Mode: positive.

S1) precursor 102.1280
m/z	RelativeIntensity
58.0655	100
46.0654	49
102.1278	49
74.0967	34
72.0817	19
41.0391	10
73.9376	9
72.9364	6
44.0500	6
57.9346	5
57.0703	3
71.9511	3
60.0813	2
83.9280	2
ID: [M+H]+ of C6H15N, probably Triethylamine, CCN(CC)CC. Class: Organonitrogen compounds.
Peak formulas, by exact mass: 102.1278 precursor; 74.0967 C4H12N+ (C2H4 lost); 58.0655 C3H8N+ (C3H8 lost); 46.0654 C2H8N+ (C4H8 lost); 44.0500 C2H6N+ (C4H10 lost); 41.0391 C3H5+ (C3H11N lost)
Chance of each structure for C6H15N [M+H]+: Triethylamine, CCN(CC)CC: 0.80; none of these: 0.20

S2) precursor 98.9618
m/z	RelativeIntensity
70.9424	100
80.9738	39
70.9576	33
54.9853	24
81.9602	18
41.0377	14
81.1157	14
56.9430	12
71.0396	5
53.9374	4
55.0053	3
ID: Reads as inorganic or metal-containing ion.

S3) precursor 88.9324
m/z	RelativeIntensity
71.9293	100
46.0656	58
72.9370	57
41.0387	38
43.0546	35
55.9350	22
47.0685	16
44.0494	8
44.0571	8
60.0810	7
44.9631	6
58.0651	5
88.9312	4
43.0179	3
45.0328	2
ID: Likely iron adduct ion: FeHO2+.

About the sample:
Organism or sample type: Homo sapiens
Acquired on: 6545 Q-TOF LC/MS
Sample: dose: 15 uL injection
Dataset: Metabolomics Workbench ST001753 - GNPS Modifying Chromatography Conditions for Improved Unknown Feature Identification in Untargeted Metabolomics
